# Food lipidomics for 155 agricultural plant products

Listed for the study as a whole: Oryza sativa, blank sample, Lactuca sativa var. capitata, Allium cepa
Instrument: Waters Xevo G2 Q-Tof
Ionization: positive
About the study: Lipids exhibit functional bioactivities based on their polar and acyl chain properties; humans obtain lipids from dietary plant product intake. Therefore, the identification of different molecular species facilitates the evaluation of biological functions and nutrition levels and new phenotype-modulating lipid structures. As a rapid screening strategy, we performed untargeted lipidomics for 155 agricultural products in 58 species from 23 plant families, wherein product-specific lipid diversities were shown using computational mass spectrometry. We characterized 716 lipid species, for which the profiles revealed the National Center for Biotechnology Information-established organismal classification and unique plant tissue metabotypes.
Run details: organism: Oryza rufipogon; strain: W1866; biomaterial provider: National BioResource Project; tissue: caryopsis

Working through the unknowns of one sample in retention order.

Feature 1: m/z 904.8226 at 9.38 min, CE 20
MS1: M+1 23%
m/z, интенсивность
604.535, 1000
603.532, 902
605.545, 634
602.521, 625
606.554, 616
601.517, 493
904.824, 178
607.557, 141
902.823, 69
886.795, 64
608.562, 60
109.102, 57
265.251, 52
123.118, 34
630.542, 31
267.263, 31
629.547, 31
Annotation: The ion is C57H108NO6+. What was isolated is the M+2 isotope of that ion.

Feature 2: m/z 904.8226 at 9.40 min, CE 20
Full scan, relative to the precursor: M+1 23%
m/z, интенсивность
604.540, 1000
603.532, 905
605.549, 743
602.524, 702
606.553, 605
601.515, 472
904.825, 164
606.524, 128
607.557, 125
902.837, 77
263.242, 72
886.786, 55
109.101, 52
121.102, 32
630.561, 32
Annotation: Ion formula probably C57H108NO6+.

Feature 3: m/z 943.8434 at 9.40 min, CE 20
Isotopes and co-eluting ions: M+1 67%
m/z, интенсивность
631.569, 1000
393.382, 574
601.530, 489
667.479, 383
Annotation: Ion formula probably C59H111N2O6+. This ion alone may not settle the call.
Fragment ions: 601.530 C38H69N2O3+; 631.569 C41H75O4+

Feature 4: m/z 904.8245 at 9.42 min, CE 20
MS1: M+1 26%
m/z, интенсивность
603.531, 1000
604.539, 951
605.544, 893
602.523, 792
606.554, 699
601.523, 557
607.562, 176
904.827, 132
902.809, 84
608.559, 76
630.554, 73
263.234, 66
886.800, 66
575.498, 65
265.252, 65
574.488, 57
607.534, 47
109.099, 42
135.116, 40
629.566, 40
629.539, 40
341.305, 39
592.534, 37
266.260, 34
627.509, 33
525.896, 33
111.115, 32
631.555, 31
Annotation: The ion is C57H108NO6+. What was isolated is the M+2 isotope of that ion.

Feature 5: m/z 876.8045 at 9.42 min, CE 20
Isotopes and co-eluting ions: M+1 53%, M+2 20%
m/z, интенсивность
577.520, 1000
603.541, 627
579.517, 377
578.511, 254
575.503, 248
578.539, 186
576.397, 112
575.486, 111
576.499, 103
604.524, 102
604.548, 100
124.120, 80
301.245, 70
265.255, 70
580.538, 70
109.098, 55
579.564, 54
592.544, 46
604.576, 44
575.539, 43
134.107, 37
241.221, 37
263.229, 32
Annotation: The ion is C55H106NO6+. Class: Glycerolipids. This scan alone may not settle the call.
Fragment ions: 575.503 C37H67O4+; 575.539 C38H71O3+; 576.499 C36H66NO4+; 577.520 C37H69O4+

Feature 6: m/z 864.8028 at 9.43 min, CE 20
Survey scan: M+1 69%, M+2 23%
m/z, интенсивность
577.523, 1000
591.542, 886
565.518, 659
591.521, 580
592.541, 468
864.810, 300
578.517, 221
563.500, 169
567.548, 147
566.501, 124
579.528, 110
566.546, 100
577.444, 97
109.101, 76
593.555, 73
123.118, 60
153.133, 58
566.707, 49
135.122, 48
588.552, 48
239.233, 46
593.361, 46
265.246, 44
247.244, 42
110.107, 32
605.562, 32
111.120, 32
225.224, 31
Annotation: The ion is C54H106NO6+. This scan alone may not settle the call.

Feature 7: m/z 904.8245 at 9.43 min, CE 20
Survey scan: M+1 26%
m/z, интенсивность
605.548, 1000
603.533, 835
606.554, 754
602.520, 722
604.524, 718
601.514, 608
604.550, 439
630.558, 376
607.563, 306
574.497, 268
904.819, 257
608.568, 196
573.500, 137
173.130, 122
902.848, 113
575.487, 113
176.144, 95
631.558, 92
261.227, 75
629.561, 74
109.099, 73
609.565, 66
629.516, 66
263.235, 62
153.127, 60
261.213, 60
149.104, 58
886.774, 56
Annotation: The ion is C57H108NO6+. What was isolated is the M+2 isotope of that ion.

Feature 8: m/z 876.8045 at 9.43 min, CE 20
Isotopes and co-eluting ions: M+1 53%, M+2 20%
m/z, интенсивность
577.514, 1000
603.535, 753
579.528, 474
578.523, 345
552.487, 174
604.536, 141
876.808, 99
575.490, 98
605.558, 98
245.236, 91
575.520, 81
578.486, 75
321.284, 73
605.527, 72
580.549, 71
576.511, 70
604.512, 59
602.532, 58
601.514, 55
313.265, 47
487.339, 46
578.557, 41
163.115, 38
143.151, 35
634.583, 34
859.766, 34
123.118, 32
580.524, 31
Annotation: The ion is C55H106NO6+. This scan alone may not settle the call.

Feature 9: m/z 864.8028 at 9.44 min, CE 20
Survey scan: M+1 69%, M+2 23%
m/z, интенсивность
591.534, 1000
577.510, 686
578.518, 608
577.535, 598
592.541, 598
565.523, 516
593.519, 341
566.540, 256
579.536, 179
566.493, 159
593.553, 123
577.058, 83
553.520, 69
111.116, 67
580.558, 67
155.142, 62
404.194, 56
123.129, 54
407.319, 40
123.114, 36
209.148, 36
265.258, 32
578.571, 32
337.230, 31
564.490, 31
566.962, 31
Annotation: The ion is C54H106NO6+. Class: Glycerolipids. This scan alone may not settle the call.
Fragment ions: 111.116 C8H15+; 553.520 C35H69O4+; 578.518 C36H68NO4+; 579.536 C37H71O4+; 591.534 C38H71O4+; 593.553 C38H73O4+

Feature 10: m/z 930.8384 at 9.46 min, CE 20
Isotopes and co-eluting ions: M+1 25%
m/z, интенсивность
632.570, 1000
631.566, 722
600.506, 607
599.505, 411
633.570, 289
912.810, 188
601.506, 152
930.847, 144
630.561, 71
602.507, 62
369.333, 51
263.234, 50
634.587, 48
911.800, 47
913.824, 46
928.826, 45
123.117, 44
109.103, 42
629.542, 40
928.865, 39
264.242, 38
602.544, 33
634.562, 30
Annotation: The ion is C59H110NO6+. Class: Glycerolipids. What was isolated is the M+2 isotope of that ion.

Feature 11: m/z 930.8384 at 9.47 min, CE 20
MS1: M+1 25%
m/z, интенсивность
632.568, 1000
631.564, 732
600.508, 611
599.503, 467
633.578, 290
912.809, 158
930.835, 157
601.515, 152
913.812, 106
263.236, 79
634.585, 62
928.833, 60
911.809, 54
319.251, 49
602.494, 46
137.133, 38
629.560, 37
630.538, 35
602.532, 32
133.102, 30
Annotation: The ion is C59H110NO6+. What was isolated is the M+2 isotope of that ion.

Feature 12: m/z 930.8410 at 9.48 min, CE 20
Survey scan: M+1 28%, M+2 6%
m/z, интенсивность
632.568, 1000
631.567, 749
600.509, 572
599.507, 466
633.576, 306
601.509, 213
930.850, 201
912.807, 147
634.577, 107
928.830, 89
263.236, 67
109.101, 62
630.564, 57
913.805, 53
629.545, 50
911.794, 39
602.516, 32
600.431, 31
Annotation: The ion is C59H110NO6+. Class: Glycerolipids. What was isolated is the M+2 isotope of that ion.

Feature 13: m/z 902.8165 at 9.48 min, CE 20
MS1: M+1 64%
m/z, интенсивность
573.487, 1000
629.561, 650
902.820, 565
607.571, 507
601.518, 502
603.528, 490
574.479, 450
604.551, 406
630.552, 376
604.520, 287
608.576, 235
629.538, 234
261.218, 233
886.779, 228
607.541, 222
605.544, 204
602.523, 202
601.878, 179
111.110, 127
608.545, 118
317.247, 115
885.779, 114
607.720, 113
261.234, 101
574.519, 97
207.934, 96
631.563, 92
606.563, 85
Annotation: The ion is C57H108NO6+. This scan alone may not settle the call.

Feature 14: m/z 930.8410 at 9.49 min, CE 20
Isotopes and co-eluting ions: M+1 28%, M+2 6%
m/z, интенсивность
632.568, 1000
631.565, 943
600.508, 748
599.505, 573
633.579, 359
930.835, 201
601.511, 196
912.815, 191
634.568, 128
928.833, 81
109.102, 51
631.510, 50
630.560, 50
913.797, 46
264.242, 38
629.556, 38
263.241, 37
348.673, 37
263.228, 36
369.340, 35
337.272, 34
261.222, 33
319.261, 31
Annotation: The ion is C59H110NO6+. What was isolated is the M+2 isotope of that ion.

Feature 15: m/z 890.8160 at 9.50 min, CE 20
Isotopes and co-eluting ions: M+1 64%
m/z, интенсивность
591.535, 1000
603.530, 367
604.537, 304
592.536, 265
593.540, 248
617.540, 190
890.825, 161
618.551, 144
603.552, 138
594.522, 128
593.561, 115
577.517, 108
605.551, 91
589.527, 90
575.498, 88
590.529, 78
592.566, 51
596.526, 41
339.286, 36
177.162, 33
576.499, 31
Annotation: The ion is C56H108NO6+.

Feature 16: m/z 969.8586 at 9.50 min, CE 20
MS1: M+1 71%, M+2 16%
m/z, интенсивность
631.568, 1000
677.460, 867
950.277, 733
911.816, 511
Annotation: The ion is C61H113N2O6+. This ion alone may not settle the call.

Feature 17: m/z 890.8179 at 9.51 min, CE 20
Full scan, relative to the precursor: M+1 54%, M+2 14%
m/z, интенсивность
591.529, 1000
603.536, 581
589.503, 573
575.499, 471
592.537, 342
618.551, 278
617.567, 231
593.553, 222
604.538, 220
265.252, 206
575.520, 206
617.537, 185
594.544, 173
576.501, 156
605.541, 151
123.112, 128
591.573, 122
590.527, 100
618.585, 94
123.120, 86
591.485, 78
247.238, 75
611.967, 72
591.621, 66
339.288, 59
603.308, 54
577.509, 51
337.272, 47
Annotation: The ion is C56H108NO6+. This scan alone may not settle the call.

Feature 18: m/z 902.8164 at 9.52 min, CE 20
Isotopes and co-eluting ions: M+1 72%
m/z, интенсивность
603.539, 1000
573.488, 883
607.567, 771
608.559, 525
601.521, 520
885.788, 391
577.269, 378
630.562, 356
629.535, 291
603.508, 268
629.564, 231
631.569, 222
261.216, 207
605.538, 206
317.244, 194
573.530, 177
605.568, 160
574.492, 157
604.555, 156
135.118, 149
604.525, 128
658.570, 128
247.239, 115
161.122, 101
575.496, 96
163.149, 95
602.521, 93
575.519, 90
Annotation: The ion is C57H108NO6+. Class: Glycerolipids.
Fragment ions: 573.488 C37H65O4+; 601.521 C39H69O4+; 605.538 C38H71NO4+•; 607.567 C39H75O4+; 608.559 C38H74NO4+; 629.535 C40H71NO4+•; 630.562 C41H74O4+•; 631.569 C41H75O4+; 885.788 C57H105O6+

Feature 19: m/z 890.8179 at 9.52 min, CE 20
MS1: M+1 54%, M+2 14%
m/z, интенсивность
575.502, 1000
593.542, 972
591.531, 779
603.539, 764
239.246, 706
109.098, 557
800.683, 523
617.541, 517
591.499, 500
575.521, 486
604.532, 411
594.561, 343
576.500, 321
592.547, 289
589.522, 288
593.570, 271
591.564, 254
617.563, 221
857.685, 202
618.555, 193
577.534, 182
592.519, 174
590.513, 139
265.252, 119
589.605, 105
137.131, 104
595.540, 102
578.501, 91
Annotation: The ion is C56H108NO6+.
